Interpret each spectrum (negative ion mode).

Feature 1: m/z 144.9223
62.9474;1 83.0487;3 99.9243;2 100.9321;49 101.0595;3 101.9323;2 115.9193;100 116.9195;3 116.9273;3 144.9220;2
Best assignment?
Likely inorganic or metal-containing ion. RT = 21.9 min Collision energy 21.5.

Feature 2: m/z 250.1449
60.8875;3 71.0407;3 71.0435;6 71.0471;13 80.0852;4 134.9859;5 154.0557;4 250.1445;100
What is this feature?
Likely inorganic or metal-containing ion. This scan alone may not settle the call. RT = 21.9 min Collision energy 21.5.

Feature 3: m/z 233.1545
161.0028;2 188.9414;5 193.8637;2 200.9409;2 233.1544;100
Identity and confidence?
Likely inorganic or metal-containing ion. This scan alone may not settle the call. RT = 22.0 min Collision energy 21.5.

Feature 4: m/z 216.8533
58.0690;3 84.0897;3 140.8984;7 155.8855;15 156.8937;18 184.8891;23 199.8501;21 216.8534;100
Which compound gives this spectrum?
Likely inorganic or metal-containing ion. RT = 22.0 min Collision energy 21.5.

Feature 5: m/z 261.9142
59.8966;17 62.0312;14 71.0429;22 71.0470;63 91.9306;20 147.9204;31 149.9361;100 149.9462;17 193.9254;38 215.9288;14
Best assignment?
Likely inorganic or metal-containing ion. This scan alone may not settle the call. RT = 22.0 min Collision energy 21.5.

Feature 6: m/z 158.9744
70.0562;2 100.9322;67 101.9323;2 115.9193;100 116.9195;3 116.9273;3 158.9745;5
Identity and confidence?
Likely inorganic or metal-containing ion. RT = 22.0 min Collision energy 21.5.

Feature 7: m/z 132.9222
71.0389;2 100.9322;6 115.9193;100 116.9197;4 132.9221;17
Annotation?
Likely inorganic or metal-containing ion. This scan alone may not settle the call. RT = 22.0 min Collision energy 21.5.

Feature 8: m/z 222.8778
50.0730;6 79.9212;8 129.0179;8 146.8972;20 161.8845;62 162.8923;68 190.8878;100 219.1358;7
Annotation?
Likely inorganic or metal-containing ion. RT = 22.0 min Collision energy 21.5.

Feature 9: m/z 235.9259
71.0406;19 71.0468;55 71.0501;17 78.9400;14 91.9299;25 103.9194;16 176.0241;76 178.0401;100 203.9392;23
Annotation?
Likely inorganic or metal-containing ion. This scan alone may not settle the call. RT = 22.0 min Collision energy 21.5.

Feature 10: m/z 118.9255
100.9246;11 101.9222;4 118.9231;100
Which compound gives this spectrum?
Likely inorganic or metal-containing ion. This scan alone may not settle the call. The spectrum may be mixed. RT = 22.0 min Collision energy 21.5.

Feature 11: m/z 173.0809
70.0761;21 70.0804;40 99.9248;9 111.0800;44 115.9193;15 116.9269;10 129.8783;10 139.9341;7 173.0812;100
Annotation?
Likely inorganic or metal-containing ion. This scan alone may not settle the call. RT = 22.0 min Collision energy 21.5.

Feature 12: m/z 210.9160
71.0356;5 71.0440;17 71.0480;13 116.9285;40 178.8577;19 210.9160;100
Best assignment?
Likely inorganic or metal-containing ion. RT = 22.0 min Collision energy 21.5.

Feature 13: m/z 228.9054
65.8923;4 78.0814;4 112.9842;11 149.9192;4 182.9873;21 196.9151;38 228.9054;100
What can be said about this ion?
Likely inorganic or metal-containing ion. RT = 22.0 min Collision energy 21.5.

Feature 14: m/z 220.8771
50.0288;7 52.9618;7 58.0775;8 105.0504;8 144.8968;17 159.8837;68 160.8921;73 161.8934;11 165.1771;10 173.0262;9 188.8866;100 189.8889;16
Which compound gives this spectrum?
Likely inorganic or metal-containing ion. RT = 22.0 min Collision energy 21.5.

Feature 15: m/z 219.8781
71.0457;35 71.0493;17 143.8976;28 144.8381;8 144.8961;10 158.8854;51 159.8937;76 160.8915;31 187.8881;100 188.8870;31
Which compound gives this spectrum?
Likely inorganic or metal-containing ion. RT = 22.0 min Collision energy 21.5.

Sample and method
Source: Solanum lycopersicum
Instrument: Thermo Q Exactive Plus Orbitrap
Study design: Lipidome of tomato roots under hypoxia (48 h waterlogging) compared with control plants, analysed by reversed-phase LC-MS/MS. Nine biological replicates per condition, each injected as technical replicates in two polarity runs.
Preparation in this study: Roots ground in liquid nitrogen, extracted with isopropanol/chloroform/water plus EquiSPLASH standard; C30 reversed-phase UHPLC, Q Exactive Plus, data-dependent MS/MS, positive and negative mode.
Material: roots
Treatment: control (no waterlogging)
Strain: Moneymaker
Method: C30 reversed phase, negative mode
Extract: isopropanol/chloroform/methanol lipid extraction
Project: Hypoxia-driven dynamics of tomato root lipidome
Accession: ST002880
